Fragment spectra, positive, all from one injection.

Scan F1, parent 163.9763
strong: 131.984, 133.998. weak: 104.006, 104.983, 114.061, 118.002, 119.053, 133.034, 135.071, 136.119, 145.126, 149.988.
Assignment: Likely inorganic or metal-containing ion. A better scan would help confirm this. Estimated probability 0.77. It comes off at 17.8 min.

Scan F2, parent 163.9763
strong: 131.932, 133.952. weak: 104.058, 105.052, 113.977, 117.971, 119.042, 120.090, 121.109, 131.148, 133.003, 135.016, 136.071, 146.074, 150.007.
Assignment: Likely inorganic or metal-containing ion. A better scan would help confirm this. Estimated probability 0.77. It comes off at 17.8 min.

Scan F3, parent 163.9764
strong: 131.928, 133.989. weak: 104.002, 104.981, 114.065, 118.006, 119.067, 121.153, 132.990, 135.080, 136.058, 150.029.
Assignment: Likely inorganic or metal-containing ion. A better scan would help confirm this. Estimated probability 0.74. It comes off at 17.8 min.

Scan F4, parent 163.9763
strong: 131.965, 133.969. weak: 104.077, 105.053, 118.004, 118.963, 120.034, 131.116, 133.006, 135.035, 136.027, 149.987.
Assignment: Likely inorganic or metal-containing ion. A better scan would help confirm this. Estimated probability 0.78. It comes off at 17.9 min.

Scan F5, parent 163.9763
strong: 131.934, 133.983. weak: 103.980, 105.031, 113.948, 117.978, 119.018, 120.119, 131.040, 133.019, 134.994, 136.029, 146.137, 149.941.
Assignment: Likely inorganic or metal-containing ion. A better scan would help confirm this. Estimated probability 0.76. It comes off at 17.9 min.

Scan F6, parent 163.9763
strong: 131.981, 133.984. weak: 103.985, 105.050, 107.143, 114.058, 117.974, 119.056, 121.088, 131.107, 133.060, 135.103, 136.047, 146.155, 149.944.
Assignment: Likely inorganic or metal-containing ion. A better scan would help confirm this. Estimated probability 0.78. It comes off at 17.9 min.

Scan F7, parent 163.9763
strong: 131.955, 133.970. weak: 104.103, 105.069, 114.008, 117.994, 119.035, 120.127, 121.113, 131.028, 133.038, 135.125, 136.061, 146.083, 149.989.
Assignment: Likely inorganic or metal-containing ion. A better scan would help confirm this. Estimated probability 0.76. It comes off at 17.9 min.

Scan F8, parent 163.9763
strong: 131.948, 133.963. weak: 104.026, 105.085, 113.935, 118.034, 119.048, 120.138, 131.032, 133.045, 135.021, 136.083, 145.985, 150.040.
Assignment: Likely inorganic or metal-containing ion. A better scan would help confirm this. Estimated probability 0.70. It comes off at 17.9 min.

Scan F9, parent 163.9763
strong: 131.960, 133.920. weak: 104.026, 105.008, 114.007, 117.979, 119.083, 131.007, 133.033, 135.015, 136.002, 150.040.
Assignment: Likely inorganic or metal-containing ion. A better scan would help confirm this. Estimated probability 0.65. It comes off at 17.9 min.

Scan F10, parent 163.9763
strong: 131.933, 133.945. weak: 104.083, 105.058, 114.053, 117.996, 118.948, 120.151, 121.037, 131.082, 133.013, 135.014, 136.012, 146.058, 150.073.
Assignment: Likely inorganic or metal-containing ion. A better scan would help confirm this. Estimated probability 0.75. It comes off at 18.0 min.

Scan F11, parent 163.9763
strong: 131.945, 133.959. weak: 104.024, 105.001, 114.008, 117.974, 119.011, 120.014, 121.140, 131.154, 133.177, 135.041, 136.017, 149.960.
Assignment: Likely inorganic or metal-containing ion. A better scan would help confirm this. Estimated probability 0.76. It comes off at 18.0 min.

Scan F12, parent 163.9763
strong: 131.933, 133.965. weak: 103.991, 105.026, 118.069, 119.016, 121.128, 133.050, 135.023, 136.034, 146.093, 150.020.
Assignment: Likely inorganic or metal-containing ion. A better scan would help confirm this. Estimated probability 0.66. It comes off at 18.0 min.

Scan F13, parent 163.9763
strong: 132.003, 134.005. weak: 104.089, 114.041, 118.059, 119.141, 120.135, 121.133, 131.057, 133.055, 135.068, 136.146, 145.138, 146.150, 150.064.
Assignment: Likely inorganic or metal-containing ion. A better scan would help confirm this. Estimated probability 0.75. It comes off at 18.0 min.

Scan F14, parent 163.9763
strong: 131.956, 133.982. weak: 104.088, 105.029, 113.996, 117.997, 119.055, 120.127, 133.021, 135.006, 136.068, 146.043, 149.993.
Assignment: Likely iron adduct ion: FeC3H8O4+. A better scan would help confirm this. Estimated probability 0.84. It comes off at 18.0 min.

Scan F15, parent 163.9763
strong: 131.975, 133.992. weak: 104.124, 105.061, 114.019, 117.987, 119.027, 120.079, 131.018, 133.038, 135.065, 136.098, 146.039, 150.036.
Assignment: Likely inorganic or metal-containing ion. A better scan would help confirm this. Estimated probability 0.75. It comes off at 18.1 min.

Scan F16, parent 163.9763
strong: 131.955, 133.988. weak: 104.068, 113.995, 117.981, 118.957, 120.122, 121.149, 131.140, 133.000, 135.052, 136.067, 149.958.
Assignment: Likely inorganic or metal-containing ion. A better scan would help confirm this. Estimated probability 0.73. It comes off at 18.1 min.

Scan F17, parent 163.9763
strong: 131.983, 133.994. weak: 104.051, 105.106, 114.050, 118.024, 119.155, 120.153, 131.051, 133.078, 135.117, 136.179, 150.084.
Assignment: Likely inorganic or metal-containing ion. A better scan would help confirm this. Estimated probability 0.78. It comes off at 18.1 min.

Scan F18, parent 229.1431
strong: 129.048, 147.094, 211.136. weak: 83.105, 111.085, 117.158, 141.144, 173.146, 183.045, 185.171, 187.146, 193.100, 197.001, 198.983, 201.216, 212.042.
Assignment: Ion formula C12H21O4+; adduct and structure open. A better scan would help confirm this. It comes off at 18.1 min.

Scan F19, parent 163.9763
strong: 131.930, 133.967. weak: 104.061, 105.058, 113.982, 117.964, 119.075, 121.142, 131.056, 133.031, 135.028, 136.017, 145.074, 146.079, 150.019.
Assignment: Likely inorganic or metal-containing ion. A better scan would help confirm this. Estimated probability 0.78. It comes off at 18.1 min.

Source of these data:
Species: Homo sapiens
Mass spectrometer: LTQ Orbitrap Velos (Thermo Scientific)
Preparation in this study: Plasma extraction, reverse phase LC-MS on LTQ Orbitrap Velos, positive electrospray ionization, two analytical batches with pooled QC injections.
Run details: material: maternal plasma
Dataset: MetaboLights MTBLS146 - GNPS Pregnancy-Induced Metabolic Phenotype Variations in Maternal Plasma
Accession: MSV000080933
